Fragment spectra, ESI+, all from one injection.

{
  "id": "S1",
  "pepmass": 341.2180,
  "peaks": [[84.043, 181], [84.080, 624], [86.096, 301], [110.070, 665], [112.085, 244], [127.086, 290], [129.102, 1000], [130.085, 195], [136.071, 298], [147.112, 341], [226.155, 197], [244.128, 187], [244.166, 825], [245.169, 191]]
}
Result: Ion C16H29N4O4+, likely [M+H]+ of C16H28N4O4; structure open. (p = 0.80). tR 57 s.
Peaks: 84.080 C5H10N+ | 86.096 C5H12N+ | 110.070 C5H8N3+ | 127.086 C6H11N2O+ | 129.102 C6H13N2O+ | 136.071 C3H10N3O3+ | 226.155 C11H20N3O2+ | 244.128 C10H18N3O4+ loss of C6H11N | 244.166 C11H22N3O3+ loss of C5H7NO

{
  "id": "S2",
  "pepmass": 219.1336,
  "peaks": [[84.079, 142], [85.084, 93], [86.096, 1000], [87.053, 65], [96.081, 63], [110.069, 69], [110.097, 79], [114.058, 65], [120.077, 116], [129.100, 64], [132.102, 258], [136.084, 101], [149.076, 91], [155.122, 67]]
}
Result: Ion C9H19N2O4+, likely [M+H]+ of C9H18N2O4; structure open. Class: Carboxylic acids and derivatives. (p = 0.78). tR 62 s.
Peaks: 86.096 C5H12N+ | 96.081 C6H10N+ | 110.097 C7H12N+ | 132.102 C6H14NO2+ loss of C3H5NO2

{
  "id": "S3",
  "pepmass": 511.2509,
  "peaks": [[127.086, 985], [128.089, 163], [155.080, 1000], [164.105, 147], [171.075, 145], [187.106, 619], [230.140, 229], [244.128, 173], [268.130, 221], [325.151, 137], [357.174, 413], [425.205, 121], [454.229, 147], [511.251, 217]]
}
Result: Tentatively CC(NC(=O)C1CCCN1C(=O)CNC(=O)C1CC(O)CN1C(=O)C1CCCN1C(=O)CN)C(=O)O or a related isomer (C22H34N6O8, [M+H]+). (p = 0.68). tR 69 s.
Ranked candidates for C22H34N6O8 [M+H]+: CC(NC(=O)C1CCCN1C(=O)CNC(=O)C1CC(O)CN1C(=O)C1CCCN1C(=O)CN)C(=O)O 0.68 | other 0.32
Peaks: 155.080 C5H9N5O+• | 171.075 C5H9N5O2+• | 268.130 C12H18N3O4+ | 325.151 C14H21N4O5+ | 357.174 C10H25N6O8+ | 454.229 C20H32N5O7+ loss of C2H3NO | 511.251 C22H35N6O8+ precursor

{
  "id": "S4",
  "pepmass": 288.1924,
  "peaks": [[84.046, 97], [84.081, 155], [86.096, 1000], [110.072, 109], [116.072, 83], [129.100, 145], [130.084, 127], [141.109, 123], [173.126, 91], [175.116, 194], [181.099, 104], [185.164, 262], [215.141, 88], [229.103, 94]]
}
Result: Ion C13H26N3O4+, likely [M+H]+ of C13H25N3O4; structure open. (p = 0.78). tR 72 s.
Ranked candidates for C13H25N3O4 [M+H]+: Leu-Gly-Val, CC(C)CC(N)C(=O)NCC(=O)NC(C(=O)O)C(C)C 0.14 | Gly-Ile-Val, CCC(C)C(NC(=O)CN)C(=O)NC(C(=O)O)C(C)C 0.06 | Val-Ile-Gly, CCC(C)C(NC(=O)C(N)C(C)C)C(=O)NCC(=O)O 0.05 | other 0.75
Peaks: 84.081 C5H10N+ | 86.096 C5H12N+

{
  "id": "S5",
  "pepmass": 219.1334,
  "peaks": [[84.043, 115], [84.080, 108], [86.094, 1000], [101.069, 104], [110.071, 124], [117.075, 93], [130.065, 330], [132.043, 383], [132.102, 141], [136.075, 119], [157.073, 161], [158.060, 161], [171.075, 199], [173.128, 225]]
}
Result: Ion C9H19N2O4+, likely [M+H]+ of C9H18N2O4; structure open. tR 68 s.

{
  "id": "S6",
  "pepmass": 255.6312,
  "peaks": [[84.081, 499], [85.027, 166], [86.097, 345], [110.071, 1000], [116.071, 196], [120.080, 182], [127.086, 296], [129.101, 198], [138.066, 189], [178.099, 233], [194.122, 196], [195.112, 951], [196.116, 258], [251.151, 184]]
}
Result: Unassigned. tR 68 s.

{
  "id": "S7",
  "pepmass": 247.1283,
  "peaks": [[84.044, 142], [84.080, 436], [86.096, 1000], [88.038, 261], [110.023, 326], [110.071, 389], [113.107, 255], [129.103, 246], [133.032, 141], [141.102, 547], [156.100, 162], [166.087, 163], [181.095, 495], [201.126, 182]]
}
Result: Tentatively aspartylleucine, CC(C)CC(NC(=O)C(N)CC(=O)O)C(=O)O or a related isomer (C10H18N2O5, [M+H]+). Class: Carboxylic acids and derivatives. (p = 0.57). tR 72 s.
Ranked candidates for C10H18N2O5 [M+H]+: aspartylleucine, CC(C)CC(NC(=O)C(N)CC(=O)O)C(=O)O 0.57 | Asp-Ile, CCC(C)C(NC(=O)C(N)CC(=O)O)C(=O)O 0.04 | other 0.39
Peaks: 84.044 C4H6NO+ | 84.080 C5H10N+ | 86.096 C5H12N+ | 110.023 C5H4NO2+ | 113.107 C6H13N2+ | 129.103 C6H13N2O+ | 141.102 C7H13N2O+

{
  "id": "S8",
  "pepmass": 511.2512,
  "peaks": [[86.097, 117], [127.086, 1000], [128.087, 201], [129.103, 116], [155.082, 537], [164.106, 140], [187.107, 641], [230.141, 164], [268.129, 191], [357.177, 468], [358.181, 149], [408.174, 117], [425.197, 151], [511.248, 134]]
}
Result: Tentatively CC(NC(=O)C1CCCN1C(=O)CNC(=O)C1CC(O)CN1C(=O)C1CCCN1C(=O)CN)C(=O)O or a related isomer (C22H34N6O8, [M+H]+). (p = 0.67). tR 66 s.
Ranked candidates for C22H34N6O8 [M+H]+: CC(NC(=O)C1CCCN1C(=O)CNC(=O)C1CC(O)CN1C(=O)C1CCCN1C(=O)CN)C(=O)O 0.67 | other 0.33
Peaks: 86.097 C5H12N+ | 127.086 C6H11N2O+ | 155.082 C7H11N2O2+ | 164.106 C10H14NO+ | 268.129 C12H18N3O4+ | 357.177 C15H25N4O6+ | 511.248 C22H35N6O8+ precursor

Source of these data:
Organism or sample type: Cutibacterium acnes
Mass spectrometer: maXis
This injection: medium: reinforced clostridial medium with bile salts; time: 72 h anaerobic incubation; method: polar C18 reverse phase, positive ESI, maXis Q-ToF; strain: Propionibacterium acnes HL050PA1; extract: methanol; material: bacterial culture
Dataset: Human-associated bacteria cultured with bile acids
